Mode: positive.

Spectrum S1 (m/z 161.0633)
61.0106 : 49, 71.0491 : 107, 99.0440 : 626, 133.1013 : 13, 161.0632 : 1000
Tentative composition C7H13O2S+. Elutes at 1.1 min.
Annotated peaks: 61.0106: C2H5S+ | 71.0491: C4H7O+ (C3H6OS lost) | 99.0440: C5H7O2+ (C2H6S lost) | 161.0632: C7H13O2S+ (precursor)
Structure candidates for C7H13O2S [M]+, most likely first: [(E)-4-methoxy-4-oxobut-2-enyl]-dimethylsulfanium, COC(=O)C=CC[S+](C)C (0.10) | C=C(C[S+](C)C)C(=O)OC (in silico) (0.05) | CC(=O)C(=O)CC[S+](C)C (in silico) (0.04) | something else (0.81)

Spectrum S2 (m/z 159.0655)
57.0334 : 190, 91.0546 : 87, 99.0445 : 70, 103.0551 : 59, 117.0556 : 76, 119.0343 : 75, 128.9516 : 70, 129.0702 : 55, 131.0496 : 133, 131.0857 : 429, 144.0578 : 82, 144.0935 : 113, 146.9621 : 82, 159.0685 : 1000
Mass differences fit C2H2O to 117.0556, C2H4O2 to 99.0445. By mass alone: 119.0343 C4H7O4+, 99.0445 C5H7O2+, 91.0546 C7H7+, 57.0334 C3H5O+. Commonly read as 91.0546 (benzyl or tropylium), though other structures fit. Formula: undetermined. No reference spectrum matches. Elutes at 1.1 min.

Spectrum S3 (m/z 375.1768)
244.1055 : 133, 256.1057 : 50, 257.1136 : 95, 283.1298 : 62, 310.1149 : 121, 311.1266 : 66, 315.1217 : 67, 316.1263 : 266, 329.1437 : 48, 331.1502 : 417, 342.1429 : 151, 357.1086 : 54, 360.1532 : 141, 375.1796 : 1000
Candidate ion formulas, none certain: C16H27N2O8+ (70% of fragment height). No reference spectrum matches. Elutes at 1.1 min.

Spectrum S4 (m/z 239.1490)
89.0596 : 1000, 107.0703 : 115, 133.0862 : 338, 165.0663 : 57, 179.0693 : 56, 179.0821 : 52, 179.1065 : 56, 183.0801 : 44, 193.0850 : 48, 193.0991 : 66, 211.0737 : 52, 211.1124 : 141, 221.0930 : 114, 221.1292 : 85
Candidate ion formulas, none certain: C10H23O6+ (39% of fragment height). The first would be C10H22O6 as [M+H]+. Under C10H23O6+: main product ions: 133.0862 C6H13O3+, 107.0703 C4H11O3+, 89.0596 C4H9O2+. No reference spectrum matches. Elutes at 1.2 min.

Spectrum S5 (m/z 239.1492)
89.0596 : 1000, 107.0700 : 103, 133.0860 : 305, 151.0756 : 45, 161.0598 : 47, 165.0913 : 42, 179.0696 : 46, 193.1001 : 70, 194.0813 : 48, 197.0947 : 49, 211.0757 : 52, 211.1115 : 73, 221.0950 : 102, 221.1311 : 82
By mass alone: 133.0860 C6H13O3+, 107.0700 C4H11O3+, 89.0596 C4H9O2+. Commonly read as 133.0860 (polyethylene glycol unit), 89.0596 (polyethylene glycol unit), though other structures fit. Candidate ion formulas, none certain: C10H23O6+ (40% of fragment height). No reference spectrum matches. Elutes at 1.2 min.

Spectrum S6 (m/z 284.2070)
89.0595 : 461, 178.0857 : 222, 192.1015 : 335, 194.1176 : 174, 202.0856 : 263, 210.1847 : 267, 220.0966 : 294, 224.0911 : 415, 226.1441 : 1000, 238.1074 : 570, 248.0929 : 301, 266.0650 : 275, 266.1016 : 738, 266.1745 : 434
Tentative composition C12H30NO6+. A better scan would help confirm this. Elutes at 1.2 min.

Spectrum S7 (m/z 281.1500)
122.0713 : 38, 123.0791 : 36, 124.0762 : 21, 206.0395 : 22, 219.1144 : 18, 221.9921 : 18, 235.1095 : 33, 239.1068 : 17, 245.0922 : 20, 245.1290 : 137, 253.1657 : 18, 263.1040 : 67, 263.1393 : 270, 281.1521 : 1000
Mass differences fit H2O to 263.1393, 2 H2O to 245.1290. Candidate ion formulas, none certain: C14H21N2O4+ (36% of fragment height). The first would be C14H20N2O4 as [M+H]+. Under C14H21N2O4+: assigned ions: 263.1393 C14H19N2O3+, 245.1290 C14H17N2O2+, 124.0762 C7H10NO+. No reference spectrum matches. Elutes at 1.3 min.

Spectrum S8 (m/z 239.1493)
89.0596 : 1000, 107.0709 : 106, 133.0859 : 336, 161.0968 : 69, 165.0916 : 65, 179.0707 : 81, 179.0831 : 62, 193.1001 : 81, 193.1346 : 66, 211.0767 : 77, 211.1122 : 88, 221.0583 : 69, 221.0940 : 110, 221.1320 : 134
Candidate ion formulas, none certain: C10H23O6+ (45% of fragment height). The first would be C10H22O6 as [M+H]+. Under C10H23O6+: fragment formulas: 133.0859 C6H13O3+, 107.0709 C4H11O3+, 89.0596 C4H9O2+. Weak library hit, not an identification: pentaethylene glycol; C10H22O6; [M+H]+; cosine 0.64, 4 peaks. Elutes at 1.3 min.

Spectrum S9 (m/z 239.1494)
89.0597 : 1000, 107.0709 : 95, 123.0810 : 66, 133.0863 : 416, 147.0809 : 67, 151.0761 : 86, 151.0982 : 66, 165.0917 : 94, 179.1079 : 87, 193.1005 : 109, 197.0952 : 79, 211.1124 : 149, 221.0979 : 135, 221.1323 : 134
By mass alone: 151.0982 C7H11N4+, 133.0863 C6H13O3+, 107.0709 C4H11O3+, 89.0597 C4H9O2+. Commonly read as 133.0863 (polyethylene glycol unit), 89.0597 (polyethylene glycol unit), though other structures fit. Candidate ion formulas, none certain: C10H23O6+ (40% of fragment height). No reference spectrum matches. Elutes at 1.4 min.

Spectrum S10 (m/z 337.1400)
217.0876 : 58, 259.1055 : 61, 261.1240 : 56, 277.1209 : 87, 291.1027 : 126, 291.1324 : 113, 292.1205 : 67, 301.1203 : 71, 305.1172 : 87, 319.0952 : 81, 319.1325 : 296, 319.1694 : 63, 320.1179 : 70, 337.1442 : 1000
Formula: undetermined. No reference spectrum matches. Elutes at 1.4 min.

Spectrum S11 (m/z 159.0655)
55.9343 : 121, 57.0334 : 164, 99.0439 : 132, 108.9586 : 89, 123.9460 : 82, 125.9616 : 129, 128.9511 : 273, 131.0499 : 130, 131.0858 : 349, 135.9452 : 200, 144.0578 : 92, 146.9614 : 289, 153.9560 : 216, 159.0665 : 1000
Likely formula C7H10O4 ([M+H]+, ion C7H11O4+). Elutes at 1.4 min.

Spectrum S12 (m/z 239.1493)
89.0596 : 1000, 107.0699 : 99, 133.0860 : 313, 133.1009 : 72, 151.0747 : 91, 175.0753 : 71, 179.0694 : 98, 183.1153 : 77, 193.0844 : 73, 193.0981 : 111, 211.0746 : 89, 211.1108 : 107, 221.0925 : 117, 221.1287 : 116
By mass alone: 133.0860 C6H13O3+, 107.0699 C4H11O3+, 89.0596 C4H9O2+. Commonly read as 133.0860 (polyethylene glycol unit), 89.0596 (polyethylene glycol unit), though other structures fit. Candidate ion formulas, none certain: C10H23O6+ (35% of fragment height). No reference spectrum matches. Elutes at 1.5 min.

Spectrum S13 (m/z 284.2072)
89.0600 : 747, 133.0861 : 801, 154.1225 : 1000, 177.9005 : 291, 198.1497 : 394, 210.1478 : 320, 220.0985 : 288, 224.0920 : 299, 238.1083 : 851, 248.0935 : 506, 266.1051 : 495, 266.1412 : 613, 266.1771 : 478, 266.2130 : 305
Composition C12H30NO6+; not identified further. A better scan would help confirm this. Elutes at 1.7 min.

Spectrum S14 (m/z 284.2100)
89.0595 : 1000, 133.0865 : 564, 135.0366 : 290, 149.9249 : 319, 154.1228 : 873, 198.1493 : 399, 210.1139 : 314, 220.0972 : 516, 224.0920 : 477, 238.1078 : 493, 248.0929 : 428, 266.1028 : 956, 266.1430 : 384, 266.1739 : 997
Formula: undetermined. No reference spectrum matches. Elutes at 1.9 min.

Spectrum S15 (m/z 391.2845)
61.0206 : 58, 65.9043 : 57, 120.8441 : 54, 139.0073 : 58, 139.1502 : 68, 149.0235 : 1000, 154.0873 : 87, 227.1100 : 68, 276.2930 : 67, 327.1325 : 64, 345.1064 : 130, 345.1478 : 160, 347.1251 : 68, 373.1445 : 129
Likely formula C24H38O4 ([M+H]+, ion C24H39O4+). Class: Benzene and substituted derivatives. Elutes at 1.9 min.
Annotated peaks: 149.0235: C8H5O3+
Structure candidates for C24H38O4 [M+H]+, most likely first: Di-n-2-propylpentylphthalate, CCCC(CCC)COC(=O)c1ccccc1C(=O)OCC(CCC)CCC (0.05) | Diisooctyl phthalate, CC(C)CCCCCOC(=O)c1ccccc1C(=O)OCCCCCC(C)C (0.05) | Dioctyl Phthalate, CCCCCCCCOC(=O)c1ccccc1C(=O)OCCCCCCCC (0.05) | something else (0.85)

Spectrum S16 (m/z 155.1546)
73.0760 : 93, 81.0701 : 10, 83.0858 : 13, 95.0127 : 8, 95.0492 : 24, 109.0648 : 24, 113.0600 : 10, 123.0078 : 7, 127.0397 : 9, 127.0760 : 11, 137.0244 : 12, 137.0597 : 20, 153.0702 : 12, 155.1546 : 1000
Likely formula C9H18N2 ([M+H]+, ion C9H19N2+). Elutes at 2.0 min.
Annotated peaks: 73.0760: C3H9N2+ (C6H10 lost) | 81.0701: C6H9+ (C3H10N2 lost) | 83.0858: C6H11+ (C3H8N2 lost) | 155.1546: C9H19N2+ (precursor)
Structure candidates for C9H18N2 [M+H]+, most likely first: N'-cyclohexyl-N,N-dimethylmethanimidamide, CN(C)C=NC1CCCCC1 (0.07) | N'-cyclohexylpropanimidamide, CCC(N)=NC1CCCCC1 (0.03) | something else (0.90)

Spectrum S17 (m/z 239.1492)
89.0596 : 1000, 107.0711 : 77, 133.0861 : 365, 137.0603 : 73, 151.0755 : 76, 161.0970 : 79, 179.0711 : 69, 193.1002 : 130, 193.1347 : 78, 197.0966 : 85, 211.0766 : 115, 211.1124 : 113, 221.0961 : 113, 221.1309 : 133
By mass alone: 133.0861 C6H13O3+, 89.0596 C4H9O2+. Commonly read as 133.0861 (polyethylene glycol unit), 89.0596 (polyethylene glycol unit), though other structures fit. Candidate ion formulas, none certain: C10H23O6+ (32% of fragment height). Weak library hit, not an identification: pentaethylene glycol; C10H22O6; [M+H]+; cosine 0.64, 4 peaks. Elutes at 2.1 min.

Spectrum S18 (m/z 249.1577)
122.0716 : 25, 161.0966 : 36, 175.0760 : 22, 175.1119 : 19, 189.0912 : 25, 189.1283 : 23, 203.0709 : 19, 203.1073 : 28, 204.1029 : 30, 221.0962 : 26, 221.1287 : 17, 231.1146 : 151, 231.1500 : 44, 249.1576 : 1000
Composition C12H22N2NaO2+; not identified further. Another ion of the same compound would help confirm this. Elutes at 2.1 min.

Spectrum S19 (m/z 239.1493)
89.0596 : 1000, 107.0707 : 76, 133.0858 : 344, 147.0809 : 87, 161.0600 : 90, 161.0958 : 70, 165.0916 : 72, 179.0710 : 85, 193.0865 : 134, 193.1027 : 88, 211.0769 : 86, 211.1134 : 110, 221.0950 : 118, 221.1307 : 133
By mass alone: 133.0858 C6H13O3+, 107.0707 C4H11O3+, 89.0596 C4H9O2+. Commonly read as 133.0858 (polyethylene glycol unit), 89.0596 (polyethylene glycol unit), though other structures fit. Candidate ion formulas, none certain: C10H23O6+ (36% of fragment height). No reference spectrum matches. Elutes at 2.1 min.

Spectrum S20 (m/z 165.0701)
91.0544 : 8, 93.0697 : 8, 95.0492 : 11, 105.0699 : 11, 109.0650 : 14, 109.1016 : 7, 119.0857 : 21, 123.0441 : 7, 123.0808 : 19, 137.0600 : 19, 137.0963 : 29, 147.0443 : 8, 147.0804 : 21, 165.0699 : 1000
Formula: undetermined. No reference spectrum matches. Elutes at 2.2 min.

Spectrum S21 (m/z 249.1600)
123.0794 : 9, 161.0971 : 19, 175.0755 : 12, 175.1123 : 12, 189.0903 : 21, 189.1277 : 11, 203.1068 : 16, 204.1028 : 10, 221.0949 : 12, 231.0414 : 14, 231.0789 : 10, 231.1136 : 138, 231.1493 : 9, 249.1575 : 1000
Formula: undetermined. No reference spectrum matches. Elutes at 2.3 min.

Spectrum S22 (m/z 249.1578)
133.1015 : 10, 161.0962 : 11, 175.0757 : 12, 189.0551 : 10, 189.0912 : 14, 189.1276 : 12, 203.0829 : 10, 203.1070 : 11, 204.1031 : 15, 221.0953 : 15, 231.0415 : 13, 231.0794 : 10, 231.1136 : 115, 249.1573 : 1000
Composition C12H22N2NaO2+; not identified further. Another ion of the same compound would help confirm this. Elutes at 2.3 min.

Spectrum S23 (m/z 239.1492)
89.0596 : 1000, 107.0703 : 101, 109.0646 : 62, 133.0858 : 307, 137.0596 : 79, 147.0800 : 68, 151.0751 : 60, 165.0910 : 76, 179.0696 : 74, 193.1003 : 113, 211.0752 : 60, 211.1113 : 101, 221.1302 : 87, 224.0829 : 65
By mass alone: 133.0858 C6H13O3+, 107.0703 C4H11O3+, 89.0596 C4H9O2+. Commonly read as 133.0858 (polyethylene glycol unit), 89.0596 (polyethylene glycol unit), though other structures fit. Candidate ion formulas, none certain: C10H23O6+ (50% of fragment height). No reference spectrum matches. Elutes at 2.3 min.

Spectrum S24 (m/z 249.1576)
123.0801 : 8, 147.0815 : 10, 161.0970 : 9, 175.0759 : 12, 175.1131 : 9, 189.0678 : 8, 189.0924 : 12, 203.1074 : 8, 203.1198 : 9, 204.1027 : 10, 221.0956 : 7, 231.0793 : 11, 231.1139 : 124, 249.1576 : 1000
Composition C12H22N2NaO2+; not identified further. Another ion of the same compound would help confirm this. Elutes at 2.4 min.

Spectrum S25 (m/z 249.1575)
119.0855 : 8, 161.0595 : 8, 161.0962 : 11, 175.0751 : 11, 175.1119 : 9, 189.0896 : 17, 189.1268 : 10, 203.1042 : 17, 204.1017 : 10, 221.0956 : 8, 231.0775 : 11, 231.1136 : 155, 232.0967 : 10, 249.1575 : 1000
Composition C12H22N2NaO2+; not identified further. Another ion of the same compound would help confirm this. Elutes at 2.5 min.

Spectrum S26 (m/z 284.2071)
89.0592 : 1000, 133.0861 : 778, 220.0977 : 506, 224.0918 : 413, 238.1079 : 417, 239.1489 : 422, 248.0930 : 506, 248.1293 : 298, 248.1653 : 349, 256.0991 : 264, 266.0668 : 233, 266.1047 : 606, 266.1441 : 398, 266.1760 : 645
Composition C12H30NO6+; not identified further. A better scan would help confirm this. Elutes at 2.5 min.

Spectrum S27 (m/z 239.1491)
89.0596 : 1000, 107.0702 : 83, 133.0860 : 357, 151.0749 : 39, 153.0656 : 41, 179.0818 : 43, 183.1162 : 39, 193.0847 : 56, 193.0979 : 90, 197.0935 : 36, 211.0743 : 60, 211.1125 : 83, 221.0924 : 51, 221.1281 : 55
Likely pentaethylene glycol, OCCOCCOCCOCCOCCO or a close isomer (C10H22O6, [M+H]+). Class: Organooxygen compounds. Elutes at 2.6 min.
Annotated peaks: 89.0596: C4H9O2+ | 107.0702: C4H11O3+ | 133.0860: C6H13O3+
Structure candidates for C10H22O6 [M+H]+, most likely first: pentaethylene glycol, OCCOCCOCCOCCOCCO (0.43) | something else (0.57)

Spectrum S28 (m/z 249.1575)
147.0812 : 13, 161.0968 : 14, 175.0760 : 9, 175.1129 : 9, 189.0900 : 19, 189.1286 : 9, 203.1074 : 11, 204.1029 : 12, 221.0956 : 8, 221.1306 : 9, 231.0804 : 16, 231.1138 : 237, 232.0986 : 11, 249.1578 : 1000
Composition C12H22N2NaO2+; not identified further. Another ion of the same compound would help confirm this. Elutes at 2.6 min.

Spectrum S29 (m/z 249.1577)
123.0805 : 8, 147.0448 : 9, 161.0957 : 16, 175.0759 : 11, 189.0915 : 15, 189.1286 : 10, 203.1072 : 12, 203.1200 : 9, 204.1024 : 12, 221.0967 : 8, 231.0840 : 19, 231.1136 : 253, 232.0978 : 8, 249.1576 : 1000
Composition C12H22N2NaO2+; not identified further. Another ion of the same compound would help confirm this. Elutes at 2.6 min.

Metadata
Source given for the study: environmental samples
MS platform: Q Exactive
Preparation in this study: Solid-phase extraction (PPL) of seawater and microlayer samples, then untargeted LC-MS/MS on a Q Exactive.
Sample metadata: setting: seaspray mesocosm; material: total organic matter; extract: solid-phase extraction (PPL)
Title: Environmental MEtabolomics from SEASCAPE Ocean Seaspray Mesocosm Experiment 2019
